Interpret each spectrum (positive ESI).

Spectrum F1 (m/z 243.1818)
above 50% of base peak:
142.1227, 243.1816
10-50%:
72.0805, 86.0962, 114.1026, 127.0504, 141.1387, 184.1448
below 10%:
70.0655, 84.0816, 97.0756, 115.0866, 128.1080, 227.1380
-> Likely formula C11H22N4O2 ([M+H]+, ion C11H23N4O2+). tR 68 s.
Fragment ions: m/z 70.0655 C4H8N+; m/z 72.0805 C4H10N+; m/z 84.0816 C5H10N+; m/z 86.0962 C5H12N+; m/z 97.0756 C5H9N2+; m/z 114.1026 C5H12N3+; m/z 115.0866 C5H11N2O+; m/z 127.0504 C5H7N2O2+; m/z 141.1387 C8H17N2+; m/z 142.1227 C8H16NO+; m/z 184.1448 C9H18N3O+; m/z 243.1816 precursor

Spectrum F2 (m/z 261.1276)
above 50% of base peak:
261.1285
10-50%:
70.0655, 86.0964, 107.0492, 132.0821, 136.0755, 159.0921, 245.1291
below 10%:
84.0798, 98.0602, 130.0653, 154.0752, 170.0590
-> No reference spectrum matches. Formula candidates: C11H21N2O3S+ (65% of fragment height). Small ions: 98.0602 C5H8NO+, 86.0964 C5H12N+, 70.0655 C4H8N+. tR 68 s.

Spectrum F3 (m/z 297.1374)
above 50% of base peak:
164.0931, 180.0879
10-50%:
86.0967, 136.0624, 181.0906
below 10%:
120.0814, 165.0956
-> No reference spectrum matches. No confident formula. Small ions: 86.0967 C5H12N+. tR 76 s.

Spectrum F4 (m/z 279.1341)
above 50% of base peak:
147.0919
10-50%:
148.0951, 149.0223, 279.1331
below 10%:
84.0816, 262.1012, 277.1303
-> Best ion formula, uncertain: C14H19N2O4+. Another ion of the same compound would help confirm this. tR 96 s.
Fragment ions: m/z 84.0816 C5H10N+; m/z 147.0919 C9H11N2+; m/z 149.0223 C8H5O3+

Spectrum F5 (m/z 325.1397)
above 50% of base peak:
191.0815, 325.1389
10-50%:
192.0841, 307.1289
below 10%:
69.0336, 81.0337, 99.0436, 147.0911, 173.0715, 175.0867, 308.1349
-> Likely Quinoxalinedione + 2Methyl +, Cc1cc2[nH]c(=O)c(=O)n(CC(O)C(O)C(O)CO)c2cc1C (C15H20N2O6, [M+H]+). Class: Diazanaphthalenes. tR 230 s.
Possible structures for C15H20N2O6 [M+H]+ (probability): Quinoxalinedione + 2Methyl +, Cc1cc2[nH]c(=O)c(=O)n(CC(O)C(O)C(O)CO)c2cc1C 0.79; Cc1cc2[nH]c(=O)c(=O)[nH]c2c(CC(O)C(O)C(O)CO)c1C 0.05; other 0.16
Fragment ions: m/z 69.0336 C4H5O+; m/z 81.0337 C5H5O+; m/z 99.0436 C5H7O2+; m/z 147.0911 C9H11N2+; m/z 173.0715 C10H9N2O+; m/z 175.0867 C10H11N2O+; m/z 191.0815 C10H11N2O2+ (*n1c(=O)c(=O)[nH]c2cc(C)c(C)cc21); m/z 307.1289 C15H19N2O5+; m/z 325.1389 precursor

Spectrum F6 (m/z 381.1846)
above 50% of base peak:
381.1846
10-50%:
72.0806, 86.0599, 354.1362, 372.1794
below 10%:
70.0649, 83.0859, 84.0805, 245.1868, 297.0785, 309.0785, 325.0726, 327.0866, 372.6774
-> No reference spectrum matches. No confident formula. Small ions: 86.0599 C4H8NO+, 84.0805 C5H10N+, 83.0859 C6H11+, 72.0806 C4H10N+, 70.0649 C4H8N+. tR 236 s.

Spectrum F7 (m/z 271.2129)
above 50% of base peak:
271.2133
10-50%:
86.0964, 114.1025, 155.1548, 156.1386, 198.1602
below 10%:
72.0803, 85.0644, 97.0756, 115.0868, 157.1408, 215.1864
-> Likely formula C13H26N4O2 ([M+H]+, ion C13H27N4O2+). tR 236 s.
Fragment ions: m/z 72.0803 C4H10N+; m/z 85.0644 C5H9O+; m/z 86.0964 C5H12N+; m/z 97.0756 C5H9N2+; m/z 114.1025 C5H12N3+; m/z 115.0868 C5H11N2O+; m/z 155.1548 C9H19N2+; m/z 156.1386 C9H18NO+; m/z 198.1602 C10H20N3O+; m/z 215.1864 C10H23N4O+; m/z 271.2133 precursor

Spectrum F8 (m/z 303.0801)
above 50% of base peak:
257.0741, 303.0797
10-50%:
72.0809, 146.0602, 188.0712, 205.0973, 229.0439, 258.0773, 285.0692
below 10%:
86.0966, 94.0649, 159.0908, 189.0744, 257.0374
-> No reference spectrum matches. Formula candidates: C15H15N2O3S+ (77% of fragment height). Top candidate: [M+H]+ of C15H14N2O3S. Assuming C15H15N2O3S+: main product ions: 285.0692 C15H13N2O2S+, 257.0741 C14H13N2OS+, 257.0374 C13H9N2O2S+, 229.0439 C12H9N2OS+, 205.0973 C11H13N2O2+, 188.0712 C11H10NO2+, 159.0908 C10H11N2+, 146.0602 C9H8NO+, 94.0649 C6H8N+. Neutral losses: H2O to 285.0692, CH2O2 to 257.0741. tR 248 s.

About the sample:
Source: Burkholderia cenocepacia
Acquired on: impact II
Genotype: hmgA mutant (pyomelanin-producing)
Method: positive mode, impact II
Strain: K56-2
Medium: synthetic CF sputum medium (SCFM2)
Study: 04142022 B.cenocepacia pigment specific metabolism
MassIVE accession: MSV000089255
